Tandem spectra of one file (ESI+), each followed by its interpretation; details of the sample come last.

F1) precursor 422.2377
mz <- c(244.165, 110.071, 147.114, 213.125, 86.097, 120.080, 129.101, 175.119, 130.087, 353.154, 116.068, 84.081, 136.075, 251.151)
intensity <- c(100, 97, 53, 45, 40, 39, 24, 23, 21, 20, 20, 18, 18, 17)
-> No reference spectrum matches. No formula scored well. Fragments with one fitting formula: 120.080 C8H10N+, 110.071 C5H8N3+, 86.097 C5H12N+, 84.081 C5H10N+. Often a marker: 120.080 (phenylalanine immonium), 110.071 (histidine immonium), 86.097 (leucine or isoleucine immonium); isomers are possible. RT 209 s.

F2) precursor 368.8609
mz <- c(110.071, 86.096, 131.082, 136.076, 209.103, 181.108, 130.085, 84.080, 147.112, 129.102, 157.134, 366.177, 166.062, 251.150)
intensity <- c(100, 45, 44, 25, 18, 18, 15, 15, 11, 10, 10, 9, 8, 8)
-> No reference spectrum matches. No formula scored well. Fragments with one fitting formula: 157.134 C8H17N2O+, 136.076 C8H10NO+, 131.082 C5H11N2O2+, 129.102 C6H13N2O+, 110.071 C5H8N3+, 86.096 C5H12N+, 84.080 C5H10N+. Often a marker: 136.076 (tyrosine immonium), 110.071 (histidine immonium), 86.096 (leucine or isoleucine immonium); isomers are possible. RT 210 s.

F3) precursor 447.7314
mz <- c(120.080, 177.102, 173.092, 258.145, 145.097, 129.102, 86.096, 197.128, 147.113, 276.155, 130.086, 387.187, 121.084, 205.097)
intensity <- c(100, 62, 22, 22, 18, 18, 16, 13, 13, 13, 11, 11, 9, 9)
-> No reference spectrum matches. No formula scored well. Fragments with one fitting formula: 173.092 C7H13N2O3+, 147.113 C6H15N2O2+, 145.097 C6H13N2O2+, 130.086 C6H12NO2+, 120.080 C8H10N+, 86.096 C5H12N+. Often a marker: 120.080 (phenylalanine immonium), 86.096 (leucine or isoleucine immonium); isomers are possible. RT 212 s.

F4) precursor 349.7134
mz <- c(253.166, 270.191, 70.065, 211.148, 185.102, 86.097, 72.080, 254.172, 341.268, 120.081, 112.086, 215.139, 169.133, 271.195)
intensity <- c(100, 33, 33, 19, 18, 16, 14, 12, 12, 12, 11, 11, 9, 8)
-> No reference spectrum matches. No formula scored well. Fragments with one fitting formula: 120.081 C8H10N+, 86.097 C5H12N+, 72.080 C4H10N+, 70.065 C4H8N+. Often a marker: 86.097 (leucine or isoleucine immonium), 70.065 (proline immonium); isomers are possible. RT 212 s.

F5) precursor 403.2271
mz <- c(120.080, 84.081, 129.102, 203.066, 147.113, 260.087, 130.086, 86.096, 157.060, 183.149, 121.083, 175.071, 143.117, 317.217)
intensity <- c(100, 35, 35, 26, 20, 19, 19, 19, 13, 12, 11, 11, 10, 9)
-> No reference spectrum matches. No formula scored well. Fragments with one fitting formula: 157.060 C6H9N2O3+, 147.113 C6H15N2O2+, 130.086 C6H12NO2+, 120.080 C8H10N+, 86.096 C5H12N+, 84.081 C5H10N+. Often a marker: 120.080 (phenylalanine immonium), 86.096 (leucine or isoleucine immonium), 84.081 (lysine or pipecolate immonium); isomers are possible. RT 213 s.

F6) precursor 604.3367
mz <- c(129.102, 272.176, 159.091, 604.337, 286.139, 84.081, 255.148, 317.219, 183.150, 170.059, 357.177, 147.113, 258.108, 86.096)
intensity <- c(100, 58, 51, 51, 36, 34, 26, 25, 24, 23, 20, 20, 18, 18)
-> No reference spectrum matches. No formula scored well. Fragments with one fitting formula: 159.091 C10H11N2+, 147.113 C6H15N2O2+, 86.096 C5H12N+, 84.081 C5H10N+. Often a marker: 159.091 (tryptophan immonium), 86.096 (leucine or isoleucine immonium), 84.081 (lysine or pipecolate immonium); isomers are possible. RT 214 s.

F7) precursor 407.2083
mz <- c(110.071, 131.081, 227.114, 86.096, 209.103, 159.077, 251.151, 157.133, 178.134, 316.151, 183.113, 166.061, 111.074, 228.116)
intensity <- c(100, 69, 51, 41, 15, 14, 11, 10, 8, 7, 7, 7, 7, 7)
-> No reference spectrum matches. Candidate ion formulas, none certain: C23H27N4O3+, score 0.47. Fragments with one fitting formula: 159.077 C6H11N2O3+, 131.081 C5H11N2O2+, 110.071 C5H8N3+, 86.096 C5H12N+. Often a marker: 110.071 (histidine immonium), 86.096 (leucine or isoleucine immonium); isomers are possible. RT 215 s.

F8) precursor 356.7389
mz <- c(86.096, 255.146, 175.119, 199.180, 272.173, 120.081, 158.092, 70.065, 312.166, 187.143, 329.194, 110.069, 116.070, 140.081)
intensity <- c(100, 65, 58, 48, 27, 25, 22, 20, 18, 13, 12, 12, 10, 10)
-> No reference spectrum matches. No formula scored well. Fragments with one fitting formula: 140.081 C6H10N3O+, 120.081 C8H10N+, 116.070 C5H10NO2+, 86.096 C5H12N+, 70.065 C4H8N+. Often a marker: 120.081 (phenylalanine immonium), 86.096 (leucine or isoleucine immonium), 70.065 (proline immonium); isomers are possible. RT 215 s.

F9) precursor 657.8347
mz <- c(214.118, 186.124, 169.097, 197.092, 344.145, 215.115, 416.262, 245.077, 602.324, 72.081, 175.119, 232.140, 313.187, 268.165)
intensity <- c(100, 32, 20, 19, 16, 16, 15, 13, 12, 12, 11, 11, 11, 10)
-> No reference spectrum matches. No formula scored well. Fragments with one fitting formula: 169.097 C8H13N2O2+, 72.081 C4H10N+. RT 218 s.

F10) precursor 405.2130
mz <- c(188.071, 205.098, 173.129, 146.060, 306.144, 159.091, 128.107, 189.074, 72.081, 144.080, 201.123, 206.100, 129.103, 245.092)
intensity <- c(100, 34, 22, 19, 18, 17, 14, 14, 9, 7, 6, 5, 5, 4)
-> [M+H]+ of C20H28N4O5; probably CC(C)C(N)C(=O)NC(C(=O)NC(Cc1c[nH]c2ccccc12)C(=O)O)C(C)O or a near isomer. RT 220 s.
Fragment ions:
72.081 = C4H10N+
128.107 = C7H14NO+
129.103 = C6H13N2O+
144.080 = C10H10N+
146.060 = C9H8NO+
159.091 = C10H11N2+
173.129 = C8H17N2O2+
188.071 = C11H10NO2+
201.123 = C9H17N2O3+
205.098 = C11H13N2O2+
245.092 = C13H13N2O3+
306.144 = C15H20N3O4+ (C5H9NO lost)
Chance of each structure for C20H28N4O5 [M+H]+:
CC(C)C(N)C(=O)NC(C(=O)NC(Cc1c[nH]c2ccccc12)C(=O)O)C(C)O (0.73)
not listed (0.27)

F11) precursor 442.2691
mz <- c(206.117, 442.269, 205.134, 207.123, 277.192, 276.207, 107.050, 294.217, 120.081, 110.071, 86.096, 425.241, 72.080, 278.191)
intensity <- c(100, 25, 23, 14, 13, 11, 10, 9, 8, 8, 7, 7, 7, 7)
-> C25H36N3O4+; most likely C25H35N3O4 as [M+H]+. No structure assigned. RT 222 s.
Fragment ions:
72.080 = C4H10N+
86.096 = C5H12N+
107.050 = C7H7O+
110.071 = C5H8N3+
120.081 = C8H10N+
205.134 = C12H17N2O+
206.117 = C12H16NO2+
276.207 = C16H26N3O+
277.192 = C16H25N2O2+
278.191 = C20H24N+
294.217 = C16H28N3O2+
442.269 = C25H36N3O4+ (precursor)
Chance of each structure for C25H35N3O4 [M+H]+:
O=C(CCc1ccc(O)cc1)NCCCCNCCCNC(=O)CCc1ccc(O)cc1 (in silico) (0.09)
NCCCCN(CCCNC(=O)CCc1ccc(O)cc1)C(=O)CCc1ccc(O)cc1 (in silico) (0.08)
not listed (0.83)

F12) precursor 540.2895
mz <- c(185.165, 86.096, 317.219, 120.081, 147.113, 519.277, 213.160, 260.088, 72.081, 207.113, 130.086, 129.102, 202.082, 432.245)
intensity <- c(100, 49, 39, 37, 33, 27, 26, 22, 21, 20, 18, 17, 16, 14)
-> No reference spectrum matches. No formula scored well. Fragments with one fitting formula: 147.113 C6H15N2O2+, 130.086 C6H12NO2+, 129.102 C6H13N2O+, 120.081 C8H10N+, 86.096 C5H12N+, 72.081 C4H10N+. Often a marker: 120.081 (phenylalanine immonium); isomers are possible. RT 223 s.

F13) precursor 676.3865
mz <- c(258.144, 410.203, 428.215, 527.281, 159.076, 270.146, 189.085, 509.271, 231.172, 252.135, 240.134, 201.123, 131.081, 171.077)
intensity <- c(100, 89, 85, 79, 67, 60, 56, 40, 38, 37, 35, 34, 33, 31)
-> Ion formula probably C29H54N7O11+. RT 230 s.
Fragment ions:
131.081 = C5H11N2O2+
159.076 = C6H11N2O3+
171.077 = C7H11N2O3+
201.123 = C9H17N2O3+
231.172 = C14H21N3+•
240.134 = C11H18N3O3+
252.135 = C12H18N3O3+
258.144 = C11H20N3O4+
509.271 = C22H41N2O11+
527.281 = C23H39N6O8+

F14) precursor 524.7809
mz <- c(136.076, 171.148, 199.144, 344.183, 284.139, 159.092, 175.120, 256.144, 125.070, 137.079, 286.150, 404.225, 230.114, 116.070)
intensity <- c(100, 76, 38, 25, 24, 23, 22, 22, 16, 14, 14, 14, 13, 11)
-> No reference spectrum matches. No formula scored well. Fragments with one fitting formula: 159.092 C10H11N2+, 136.076 C8H10NO+, 116.070 C5H10NO2+. Often a marker: 159.092 (tryptophan immonium), 136.076 (tyrosine immonium); isomers are possible. RT 231 s.

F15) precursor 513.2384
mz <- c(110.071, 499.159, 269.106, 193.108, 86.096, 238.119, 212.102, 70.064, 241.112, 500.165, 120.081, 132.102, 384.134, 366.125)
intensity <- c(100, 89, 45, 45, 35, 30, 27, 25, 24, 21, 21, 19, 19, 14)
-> Ion formula probably C23H37N4O7S+. This spectrum alone may not be enough to confirm it. RT 232 s.
Fragment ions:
70.064 = C4H8N+
86.096 = C5H12N+
110.071 = C5H8N3+
120.081 = C8H10N+
132.102 = C6H14NO2+
212.102 = C9H14N3O3+
238.119 = C11H16N3O3+
241.112 = C10H17N4OS+
366.125 = C17H22N2O5S+•
384.134 = C17H24N2O6S+•

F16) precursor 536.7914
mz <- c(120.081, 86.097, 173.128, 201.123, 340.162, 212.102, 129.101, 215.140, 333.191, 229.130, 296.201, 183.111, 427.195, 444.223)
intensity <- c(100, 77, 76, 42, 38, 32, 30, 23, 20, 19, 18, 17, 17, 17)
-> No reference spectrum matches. No formula scored well. Fragments with one fitting formula: 120.081 C8H10N+, 86.097 C5H12N+. Often a marker: 120.081 (phenylalanine immonium), 86.097 (leucine or isoleucine immonium); isomers are possible. RT 232 s.

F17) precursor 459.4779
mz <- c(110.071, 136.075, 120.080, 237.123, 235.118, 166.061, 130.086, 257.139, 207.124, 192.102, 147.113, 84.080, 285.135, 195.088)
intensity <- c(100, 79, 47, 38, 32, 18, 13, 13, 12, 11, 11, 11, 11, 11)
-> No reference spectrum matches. No formula scored well. Fragments with one fitting formula: 147.113 C6H15N2O2+, 120.080 C8H10N+, 110.071 C5H8N3+, 84.080 C5H10N+. Often a marker: 120.080 (phenylalanine immonium), 110.071 (histidine immonium); isomers are possible. RT 233 s.

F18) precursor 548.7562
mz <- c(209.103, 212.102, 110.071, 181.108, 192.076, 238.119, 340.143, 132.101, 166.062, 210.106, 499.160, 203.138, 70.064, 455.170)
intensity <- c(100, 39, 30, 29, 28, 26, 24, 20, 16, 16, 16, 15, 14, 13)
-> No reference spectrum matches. No formula scored well. Fragments with one fitting formula: 110.071 C5H8N3+, 70.064 C4H8N+. Often a marker: 110.071 (histidine immonium); isomers are possible. RT 233 s.

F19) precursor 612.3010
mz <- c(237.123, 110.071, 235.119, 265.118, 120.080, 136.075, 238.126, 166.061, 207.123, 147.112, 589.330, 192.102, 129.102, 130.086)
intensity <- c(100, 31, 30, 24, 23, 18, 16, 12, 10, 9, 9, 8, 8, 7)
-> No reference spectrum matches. No formula scored well. Fragments with one fitting formula: 147.112 C6H15N2O2+, 120.080 C8H10N+, 110.071 C5H8N3+. Often a marker: 120.080 (phenylalanine immonium), 110.071 (histidine immonium); isomers are possible. RT 233 s.

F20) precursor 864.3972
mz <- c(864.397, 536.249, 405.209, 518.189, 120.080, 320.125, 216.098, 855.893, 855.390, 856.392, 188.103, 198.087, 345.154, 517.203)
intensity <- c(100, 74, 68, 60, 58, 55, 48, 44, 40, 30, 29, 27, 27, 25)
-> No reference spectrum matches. No formula scored well. Fragments with one fitting formula: 120.080 C8H10N+. Often a marker: 120.080 (phenylalanine immonium); isomers are possible. RT 238 s.

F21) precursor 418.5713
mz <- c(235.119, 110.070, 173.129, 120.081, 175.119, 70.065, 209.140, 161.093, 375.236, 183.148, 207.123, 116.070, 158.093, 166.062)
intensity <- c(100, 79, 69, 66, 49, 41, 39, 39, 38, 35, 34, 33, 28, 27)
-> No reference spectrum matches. No formula scored well. Fragments with one fitting formula: 173.129 C8H17N2O2+, 120.081 C8H10N+, 116.070 C5H10NO2+, 70.065 C4H8N+. Often a marker: 120.081 (phenylalanine immonium), 70.065 (proline immonium); isomers are possible. RT 239 s.

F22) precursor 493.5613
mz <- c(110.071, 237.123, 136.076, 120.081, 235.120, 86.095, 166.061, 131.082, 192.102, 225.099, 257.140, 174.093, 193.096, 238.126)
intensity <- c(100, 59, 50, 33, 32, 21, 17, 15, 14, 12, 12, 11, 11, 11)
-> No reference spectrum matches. No formula scored well. Fragments with one fitting formula: 136.076 C8H10NO+, 131.082 C5H11N2O2+, 120.081 C8H10N+, 110.071 C5H8N3+. Often a marker: 136.076 (tyrosine immonium), 120.081 (phenylalanine immonium), 110.071 (histidine immonium); isomers are possible. RT 240 s.

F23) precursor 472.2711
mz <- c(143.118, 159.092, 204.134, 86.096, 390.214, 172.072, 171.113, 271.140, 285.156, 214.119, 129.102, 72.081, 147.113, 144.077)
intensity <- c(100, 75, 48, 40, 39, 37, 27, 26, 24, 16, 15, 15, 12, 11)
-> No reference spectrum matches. No formula scored well. Fragments with one fitting formula: 172.072 C6H10N3O3+, 159.092 C10H11N2+, 147.113 C6H15N2O2+, 143.118 C7H15N2O+, 86.096 C5H12N+, 72.081 C4H10N+. Often a marker: 159.092 (tryptophan immonium), 86.096 (leucine or isoleucine immonium); isomers are possible. RT 241 s.

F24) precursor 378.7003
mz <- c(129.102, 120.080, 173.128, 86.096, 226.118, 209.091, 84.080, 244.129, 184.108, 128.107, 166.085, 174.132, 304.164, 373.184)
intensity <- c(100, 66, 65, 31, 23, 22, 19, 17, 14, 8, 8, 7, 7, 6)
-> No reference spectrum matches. No formula scored well. Fragments with one fitting formula: 128.107 C7H14NO+, 120.080 C8H10N+, 86.096 C5H12N+, 84.080 C5H10N+. Often a marker: 120.080 (phenylalanine immonium), 86.096 (leucine or isoleucine immonium), 84.080 (lysine or pipecolate immonium); isomers are possible. RT 242 s.

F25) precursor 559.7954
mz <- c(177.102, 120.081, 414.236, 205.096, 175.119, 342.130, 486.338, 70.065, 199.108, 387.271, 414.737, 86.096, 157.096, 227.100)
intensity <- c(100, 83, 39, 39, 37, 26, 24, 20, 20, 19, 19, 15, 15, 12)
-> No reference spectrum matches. No formula scored well. Fragments with one fitting formula: 120.081 C8H10N+, 86.096 C5H12N+, 70.065 C4H8N+. Often a marker: 120.081 (phenylalanine immonium), 86.096 (leucine or isoleucine immonium), 70.065 (proline immonium); isomers are possible. RT 243 s.

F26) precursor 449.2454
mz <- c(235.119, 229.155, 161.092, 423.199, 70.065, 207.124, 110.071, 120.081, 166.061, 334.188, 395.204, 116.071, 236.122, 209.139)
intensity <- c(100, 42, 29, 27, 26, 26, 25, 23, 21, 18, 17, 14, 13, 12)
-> Reads as magnesium adduct ion (MgC17H37N4O8+). RT 244 s.

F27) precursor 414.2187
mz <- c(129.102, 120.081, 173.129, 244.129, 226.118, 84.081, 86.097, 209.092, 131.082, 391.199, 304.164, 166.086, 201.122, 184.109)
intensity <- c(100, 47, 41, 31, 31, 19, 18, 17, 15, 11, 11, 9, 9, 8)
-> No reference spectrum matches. No formula scored well. Fragments with one fitting formula: 131.082 C5H11N2O2+, 129.102 C6H13N2O+, 120.081 C8H10N+, 86.097 C5H12N+, 84.081 C5H10N+. Often a marker: 120.081 (phenylalanine immonium), 86.097 (leucine or isoleucine immonium), 84.081 (lysine or pipecolate immonium); isomers are possible. RT 244 s.

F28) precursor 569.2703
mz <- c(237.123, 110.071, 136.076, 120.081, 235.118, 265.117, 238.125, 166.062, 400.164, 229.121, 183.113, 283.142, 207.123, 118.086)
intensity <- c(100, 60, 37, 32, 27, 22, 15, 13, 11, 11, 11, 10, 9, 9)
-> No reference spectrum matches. No formula scored well. Fragments with one fitting formula: 136.076 C8H10NO+, 120.081 C8H10N+, 118.086 C5H12NO2+, 110.071 C5H8N3+. Often a marker: 136.076 (tyrosine immonium), 120.081 (phenylalanine immonium), 110.071 (histidine immonium); isomers are possible. RT 245 s.

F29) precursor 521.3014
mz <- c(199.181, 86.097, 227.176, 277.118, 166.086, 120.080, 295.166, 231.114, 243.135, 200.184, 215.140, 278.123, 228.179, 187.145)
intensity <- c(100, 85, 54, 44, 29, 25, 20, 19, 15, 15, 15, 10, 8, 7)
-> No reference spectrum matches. No formula scored well. Fragments with one fitting formula: 120.080 C8H10N+, 86.097 C5H12N+. Often a marker: 120.080 (phenylalanine immonium), 86.097 (leucine or isoleucine immonium); isomers are possible. RT 251 s.

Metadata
Species: Acinonyx jubatus
Mass spectrometer: maXis
Preparation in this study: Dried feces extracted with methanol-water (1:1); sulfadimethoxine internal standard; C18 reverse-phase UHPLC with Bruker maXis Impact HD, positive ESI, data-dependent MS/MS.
Method: C18 positive ESI maXis
Material: feces
Health: healthy
Title: SEED - Cheetah diet / liver necrosis study -- data with LC RT shift
